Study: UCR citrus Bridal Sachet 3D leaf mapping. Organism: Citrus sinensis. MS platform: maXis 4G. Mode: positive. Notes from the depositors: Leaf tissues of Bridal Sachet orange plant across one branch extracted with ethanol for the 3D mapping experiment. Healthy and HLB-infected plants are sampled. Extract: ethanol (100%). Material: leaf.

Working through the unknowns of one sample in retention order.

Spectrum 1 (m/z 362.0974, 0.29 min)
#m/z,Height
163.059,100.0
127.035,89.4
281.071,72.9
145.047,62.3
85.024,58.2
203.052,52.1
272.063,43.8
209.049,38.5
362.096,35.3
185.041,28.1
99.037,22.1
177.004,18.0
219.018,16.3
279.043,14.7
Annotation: No annotation.

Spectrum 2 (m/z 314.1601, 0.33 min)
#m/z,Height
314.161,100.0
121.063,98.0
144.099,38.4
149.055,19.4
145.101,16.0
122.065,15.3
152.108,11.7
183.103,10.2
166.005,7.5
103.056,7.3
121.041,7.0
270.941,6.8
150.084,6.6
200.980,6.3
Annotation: Precursor loses C6H10O5 to 152.108. Low-mass fragments fit 152.108 C9H14NO+.

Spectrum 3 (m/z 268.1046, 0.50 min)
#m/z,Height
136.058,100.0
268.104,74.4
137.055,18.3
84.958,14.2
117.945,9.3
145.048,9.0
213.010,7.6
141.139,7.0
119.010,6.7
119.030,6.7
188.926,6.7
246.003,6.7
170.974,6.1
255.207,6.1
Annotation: Likely formula C10H13N5O4 ([M+H]+, ion C10H14N5O4+). Likely class: Purine nucleosides. This scan alone may not settle the call. Estimated probability 0.82.
Candidates for C10H13N5O4 [M+H]+, with the chance of each: Adenosine, Nc1ncnc2c1ncn2C1OC(CO)C(O)C1O, p=26%; something else, p=74%
Peak formulas, by exact mass: 137.055: C3H9N2O4+ (loss of C7H5N3); 145.048: C6H9O4+ (loss of C4H5N5); 268.104: precursor

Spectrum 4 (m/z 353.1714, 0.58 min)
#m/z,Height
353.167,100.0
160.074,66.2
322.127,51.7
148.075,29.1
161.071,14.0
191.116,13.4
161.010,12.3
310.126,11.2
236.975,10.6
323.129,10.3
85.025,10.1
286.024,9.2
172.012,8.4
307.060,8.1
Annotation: Tentatively CNCCc1c[nH]c2ccc(OC3OC(CO)C(O)C(O)C3O)cc12 or a related isomer (C17H24N2O6, [M+H]+). This scan alone may not settle the call. Estimated probability 0.58.
Candidates for C17H24N2O6 [M+H]+, with the chance of each: CNCCc1c[nH]c2ccc(OC3OC(CO)C(O)C(O)C3O)cc12, p=58%; CNCCc1c[nH]c2cc(OC3OC(CO)C(O)C(O)C3O)ccc12 (in silico), p=3%; something else, p=39%
Peak formulas, by exact mass: 148.075: C9H10NO+; 160.074: C10H10NO+ (loss of C7H15NO5); 161.071: C9H9N2O+ (loss of C8H16O5); 191.116: C11H15N2O+ (loss of C6H10O5); 310.126: C15H20NO6+ (loss of C2H5N); 322.127: C16H20NO6+ (loss of CH5N); 353.167: precursor

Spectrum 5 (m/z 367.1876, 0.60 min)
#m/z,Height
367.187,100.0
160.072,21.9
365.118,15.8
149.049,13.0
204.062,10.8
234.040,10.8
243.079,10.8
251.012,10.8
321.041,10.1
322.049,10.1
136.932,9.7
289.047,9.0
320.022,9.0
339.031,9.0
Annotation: Ion formula C18H27N2O6+; adduct and structure open. This scan alone may not settle the call.

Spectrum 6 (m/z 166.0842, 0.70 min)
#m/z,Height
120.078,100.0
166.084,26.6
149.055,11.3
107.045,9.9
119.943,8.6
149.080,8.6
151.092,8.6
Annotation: Best ion formula, uncertain: C7H13NNaO2+. This scan alone may not settle the call. Estimated probability 0.71.
Peak formulas, by exact mass: 107.045: C5H8NaO+ (loss of C2H5NO); 120.078: C6H11NNa+ (loss of CH2O2); 166.084: precursor

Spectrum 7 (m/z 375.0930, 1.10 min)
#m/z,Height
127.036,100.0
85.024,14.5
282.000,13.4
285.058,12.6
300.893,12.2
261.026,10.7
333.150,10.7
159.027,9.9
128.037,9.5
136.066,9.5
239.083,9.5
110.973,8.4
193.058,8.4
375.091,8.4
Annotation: Best ion formula, uncertain: C15H19O11+. This scan alone may not settle the call. Much of the strong signal is not assigned to this ion.

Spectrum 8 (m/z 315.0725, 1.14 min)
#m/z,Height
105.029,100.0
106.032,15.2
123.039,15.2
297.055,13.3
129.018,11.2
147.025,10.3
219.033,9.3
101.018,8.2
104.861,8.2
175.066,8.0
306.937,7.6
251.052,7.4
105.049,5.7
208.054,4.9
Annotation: Best ion formula, uncertain: C14H11N4O5+. This scan alone may not settle the call. Estimated probability 0.72.
Peak formulas, by exact mass: 105.029: C2H5N2O3+

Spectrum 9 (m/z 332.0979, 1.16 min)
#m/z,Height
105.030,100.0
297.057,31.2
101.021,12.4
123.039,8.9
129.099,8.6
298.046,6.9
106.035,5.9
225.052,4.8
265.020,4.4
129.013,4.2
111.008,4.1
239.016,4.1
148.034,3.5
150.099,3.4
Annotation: Ion formula C13H18NO9+; adduct and structure open. This scan alone may not settle the call. Much of the strong signal is not assigned to this ion.

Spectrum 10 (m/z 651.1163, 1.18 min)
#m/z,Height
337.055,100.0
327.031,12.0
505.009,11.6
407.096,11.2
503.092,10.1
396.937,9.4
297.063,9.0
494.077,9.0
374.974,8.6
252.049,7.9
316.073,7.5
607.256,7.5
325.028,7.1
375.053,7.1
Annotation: Best ion formula, uncertain: C26H28NaO18+. Estimated probability 0.51.
Peak formulas, by exact mass: 337.055: C15H13O9+

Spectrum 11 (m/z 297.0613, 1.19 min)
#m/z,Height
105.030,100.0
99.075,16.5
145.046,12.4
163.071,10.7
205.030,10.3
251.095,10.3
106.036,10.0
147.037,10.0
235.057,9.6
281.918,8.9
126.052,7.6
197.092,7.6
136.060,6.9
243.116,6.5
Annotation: Best ion formula, uncertain: C13H13O8+. This scan alone may not settle the call. Much of the strong signal is not assigned to this ion.

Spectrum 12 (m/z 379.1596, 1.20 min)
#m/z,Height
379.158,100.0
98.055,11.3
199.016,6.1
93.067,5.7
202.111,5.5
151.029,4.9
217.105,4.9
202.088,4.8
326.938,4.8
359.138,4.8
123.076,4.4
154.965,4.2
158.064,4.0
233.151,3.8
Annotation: Ion formula C14H28NaO10+; adduct and structure open. This ion alone may not settle the call.

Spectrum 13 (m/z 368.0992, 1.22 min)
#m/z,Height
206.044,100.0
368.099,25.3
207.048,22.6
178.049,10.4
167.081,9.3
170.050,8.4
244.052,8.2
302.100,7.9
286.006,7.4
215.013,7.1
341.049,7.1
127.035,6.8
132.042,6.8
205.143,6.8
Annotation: Likely formula C16H17NO9 ([M+H]+, ion C16H18NO9+). This scan alone may not settle the call. Estimated probability 0.89.
Candidates for C16H17NO9 [M+H]+, with the chance of each: Xanthurenate-8-O-glucoside, O=C(O)c1cc(O)c2cccc(OC3OC(CO)C(O)C(O)C3O)c2n1, p=16%; O=C(O)c1cc(OC2OC(CO)C(O)C(O)C2O)c2cccc(O)c2n1, p=3%; something else, p=81%
Peak formulas, by exact mass: 178.049: C9H8NO3+ (loss of C7H10O6); 206.044: C10H8NO4+ (loss of C6H10O5); 368.099: precursor

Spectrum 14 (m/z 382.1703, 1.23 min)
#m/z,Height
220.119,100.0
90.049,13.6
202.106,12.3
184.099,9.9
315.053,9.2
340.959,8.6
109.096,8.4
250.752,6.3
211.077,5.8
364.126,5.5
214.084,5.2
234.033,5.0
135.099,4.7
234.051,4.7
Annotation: Tentatively CC(C)(COC1OC(CO)C(O)C(O)C1O)C(O)C(=O)NCCC(=O)O or a related isomer (C15H27NO10, [M+H]+). Likely class: Fatty Acyls. This scan alone may not settle the call. Estimated probability 0.52.
Candidates for C15H27NO10 [M+H]+, with the chance of each: CC(C)(COC1OC(CO)C(O)C(O)C1O)C(O)C(=O)NCCC(=O)O, p=21%; something else, p=79%
Peak formulas, by exact mass: 202.106: C9H16NO4+ (loss of C6H12O6); 220.119: C9H18NO5+ (loss of C6H10O5)

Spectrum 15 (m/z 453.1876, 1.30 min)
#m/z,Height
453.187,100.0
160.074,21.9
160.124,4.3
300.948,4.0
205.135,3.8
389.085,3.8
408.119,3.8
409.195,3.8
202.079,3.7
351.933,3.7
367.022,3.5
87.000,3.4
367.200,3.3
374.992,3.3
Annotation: Likely formula C21H28N2O9 ([M+H]+, ion C21H29N2O9+). This scan alone may not settle the call. Estimated probability 0.92.
Peak formulas, by exact mass: 160.074: C10H10NO+; 205.135: C12H17N2O+; 409.195: C20H29N2O7+ (loss of CO2); 453.187: precursor

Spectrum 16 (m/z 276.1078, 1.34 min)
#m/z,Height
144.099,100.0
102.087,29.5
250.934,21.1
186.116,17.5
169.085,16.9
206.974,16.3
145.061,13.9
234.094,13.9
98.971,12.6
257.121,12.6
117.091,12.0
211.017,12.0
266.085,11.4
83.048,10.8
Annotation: Best ion formula, uncertain: C11H18NO7+. This scan alone may not settle the call.

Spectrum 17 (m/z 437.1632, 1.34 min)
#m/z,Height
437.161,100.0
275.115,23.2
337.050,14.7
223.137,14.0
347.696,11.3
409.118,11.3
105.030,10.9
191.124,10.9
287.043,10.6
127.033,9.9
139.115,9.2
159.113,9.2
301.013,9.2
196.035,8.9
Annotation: Ion formula C16H30NaO12+; adduct and structure open. This ion alone may not settle the call.

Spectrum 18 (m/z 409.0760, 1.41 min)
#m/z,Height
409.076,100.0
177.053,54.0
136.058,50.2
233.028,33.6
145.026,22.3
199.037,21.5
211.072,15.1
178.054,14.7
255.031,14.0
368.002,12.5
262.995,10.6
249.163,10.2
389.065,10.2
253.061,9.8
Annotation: Ion formula C16H18NaO11+; adduct and structure open. This scan alone may not settle the call.

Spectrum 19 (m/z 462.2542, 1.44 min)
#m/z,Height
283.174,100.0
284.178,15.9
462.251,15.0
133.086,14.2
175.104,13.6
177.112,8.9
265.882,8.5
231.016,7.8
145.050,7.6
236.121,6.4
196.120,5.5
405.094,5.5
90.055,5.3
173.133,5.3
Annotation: Likely formula C18H36O12 ([M+NH4]+, ion C18H40NO12+). Likely class: Organooxygen compounds. This scan alone may not settle the call. Estimated probability 0.92.
Candidates for C18H36O12 [M+NH4]+, with the chance of each: OCCOCCOCCOCCOCCOCCOC1OC(CO)C(O)C(O)C1O (in silico), p=18%; something else, p=82%
Peak formulas, by exact mass: 145.050: C6H9O4+; 173.133: C13H17+; 177.112: C8H17O4+; 283.174: C12H27O7+ (loss of C6H13NO5); 462.251: precursor

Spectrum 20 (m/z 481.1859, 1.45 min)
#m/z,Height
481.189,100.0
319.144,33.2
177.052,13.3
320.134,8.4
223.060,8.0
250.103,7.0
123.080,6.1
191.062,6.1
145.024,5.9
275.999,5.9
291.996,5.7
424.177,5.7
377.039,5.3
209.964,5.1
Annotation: Best ion formula, uncertain: C18H34NaO13+. This ion alone may not settle the call.

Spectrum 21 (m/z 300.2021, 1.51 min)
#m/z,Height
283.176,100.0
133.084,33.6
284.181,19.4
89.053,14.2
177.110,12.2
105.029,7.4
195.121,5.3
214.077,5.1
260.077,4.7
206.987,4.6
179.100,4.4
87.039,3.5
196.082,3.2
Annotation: Best ion formula, uncertain: C12H30NO7+. This ion alone may not settle the call. Estimated probability 0.79.
Peak formulas, by exact mass: 195.121: C8H19O5+ (loss of C4H11NO2); 283.176: C12H27O7+ (loss of NH3)

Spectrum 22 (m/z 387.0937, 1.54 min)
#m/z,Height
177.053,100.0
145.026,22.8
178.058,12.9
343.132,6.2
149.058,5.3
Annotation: Likely formula C16H18O11 ([M+H]+, ion C16H19O11+). This scan alone may not settle the call. Estimated probability 0.92.
Candidates for C16H18O11 [M+H]+, with the chance of each: O-Feruloylgalactaric acid, COc1cc(C=CC(=O)OC(C(=O)O)C(O)C(O)C(O)C(=O)O)ccc1O, p=26%; something else, p=74%
Peak formulas, by exact mass: 149.058: C9H9O2+; 177.053: C10H9O3+

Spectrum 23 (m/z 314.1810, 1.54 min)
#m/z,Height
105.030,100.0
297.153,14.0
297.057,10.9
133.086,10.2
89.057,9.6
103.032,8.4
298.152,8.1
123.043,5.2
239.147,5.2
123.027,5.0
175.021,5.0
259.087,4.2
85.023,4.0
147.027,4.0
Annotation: Best ion formula, uncertain: C12H28NO8+. The call may need more than this one scan. Much of the strong signal is not assigned to this ion.

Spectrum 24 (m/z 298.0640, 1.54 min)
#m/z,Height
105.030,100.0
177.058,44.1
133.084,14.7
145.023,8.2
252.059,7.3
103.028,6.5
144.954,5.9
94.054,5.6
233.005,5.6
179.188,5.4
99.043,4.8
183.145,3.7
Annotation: Best ion formula, uncertain: C13H13O8+. The selected precursor is its M+1 isotope peak.

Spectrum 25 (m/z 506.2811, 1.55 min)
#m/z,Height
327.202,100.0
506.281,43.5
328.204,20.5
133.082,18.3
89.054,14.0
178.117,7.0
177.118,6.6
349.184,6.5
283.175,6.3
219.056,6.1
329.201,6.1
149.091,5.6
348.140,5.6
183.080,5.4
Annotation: Likely formula C20H40O13 ([M+NH4]+, ion C20H44NO13+). Likely class: Organooxygen compounds. This scan alone may not settle the call. Estimated probability 0.87.
Candidates for C20H40O13 [M+NH4]+, with the chance of each: OCCOCCOCCOCCOCCOCCOCCOC1OC(CO)C(O)C(O)C1O (in silico), p=16%; something else, p=84%
Peak formulas, by exact mass: 183.080: C13H11O+; 283.175: C12H27O7+; 327.202: C14H31O8+ (loss of C6H13NO5); 506.281: precursor

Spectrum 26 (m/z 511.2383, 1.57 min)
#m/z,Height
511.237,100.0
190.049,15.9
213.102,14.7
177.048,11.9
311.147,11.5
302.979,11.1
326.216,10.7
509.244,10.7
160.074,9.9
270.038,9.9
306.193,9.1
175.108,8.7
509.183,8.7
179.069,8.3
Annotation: Best ion formula, uncertain: C20H40NaO13+. This ion alone may not settle the call.

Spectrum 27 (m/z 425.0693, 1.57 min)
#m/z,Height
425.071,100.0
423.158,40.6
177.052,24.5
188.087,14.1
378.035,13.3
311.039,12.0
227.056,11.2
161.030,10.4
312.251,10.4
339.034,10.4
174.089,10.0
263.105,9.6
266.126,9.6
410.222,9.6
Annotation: Ion formula C16H18NaO12+; adduct and structure open. This ion alone may not settle the call.

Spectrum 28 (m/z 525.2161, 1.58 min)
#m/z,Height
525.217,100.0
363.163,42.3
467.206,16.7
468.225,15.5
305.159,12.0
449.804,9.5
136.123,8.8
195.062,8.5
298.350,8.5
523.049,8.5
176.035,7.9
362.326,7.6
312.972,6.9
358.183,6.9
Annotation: Best ion formula, uncertain: C20H38NaO14+. This ion alone may not settle the call.

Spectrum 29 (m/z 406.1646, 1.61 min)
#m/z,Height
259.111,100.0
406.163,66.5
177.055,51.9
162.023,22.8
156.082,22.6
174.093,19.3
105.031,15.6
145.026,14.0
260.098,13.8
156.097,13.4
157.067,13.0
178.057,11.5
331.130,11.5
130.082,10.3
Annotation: Best ion formula, uncertain: C24H24NO5+. This scan alone may not settle the call. Estimated probability 0.82.
Peak formulas, by exact mass: 177.055: C10H9O3+; 259.111: C19H15O+ (loss of C5H9NO4); 331.130: C22H19O3+ (loss of C2H5NO2); 406.163: precursor
